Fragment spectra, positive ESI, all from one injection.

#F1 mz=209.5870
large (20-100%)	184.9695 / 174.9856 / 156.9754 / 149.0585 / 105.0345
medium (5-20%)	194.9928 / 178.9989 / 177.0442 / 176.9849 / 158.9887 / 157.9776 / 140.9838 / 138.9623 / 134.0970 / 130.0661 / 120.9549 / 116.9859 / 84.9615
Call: No formula scored well. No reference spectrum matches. Observed at 4.0 min.

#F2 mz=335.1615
large (20-100%)	302.1632 / 287.1396 [C16H19N2O3+] / 255.2105 / 243.1490 [C15H19N2O+] / 208.1198 / 207.1135 [C11H15N2O2+] / 192.1032 [C11H14NO2+] / 190.9540 / 179.1170 / 164.1075 [C10H14NO+] / 150.0922 [C9H12NO+] / 138.0934
medium (5-20%)	294.9191 / 227.1185 [C14H15N2O+] / 210.1107 / 209.1289 [C11H17N2O2+] / 208.9651 / 191.1161 / 180.1023 [C10H14NO2+] / 179.0840 / 172.9443 / 165.1005 / 161.1307 / 154.9332 / 150.0634 / 149.0605 [C9H9O2+] / 136.9227 / 124.0749
Call: C17H23N2O5+; most likely C17H22N2O5 as [M+H]+. No structure assigned. A better scan would help confirm this. Observed at 4.0 min.

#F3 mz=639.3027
large (20-100%)	346.1479 / 345.1454 [C18H21N2O5+]
medium (5-20%)	639.3015 [precursor] / 470.2291 [C25H32N3O6+]
small (0-5%)	514.2176 [C26H32N3O8+]
Call: C33H43N4O9+; most likely C33H42N4O9 as [M+H]+. No structure assigned. Class: Tetrapyrroles and derivatives. Observed at 4.0 min.

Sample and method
Source: Homo sapiens
Acquired on: impact
Study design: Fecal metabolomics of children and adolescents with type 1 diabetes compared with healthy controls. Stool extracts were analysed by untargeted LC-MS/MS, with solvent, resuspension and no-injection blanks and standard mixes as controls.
Clinical group: type 1 diabetes
Method: C18 reverse phase, positive ESI, Bruker Maxis Impact
Extract: methanol-water (1:1)
Material: feces
Dataset: SEED Grants - - Fecal
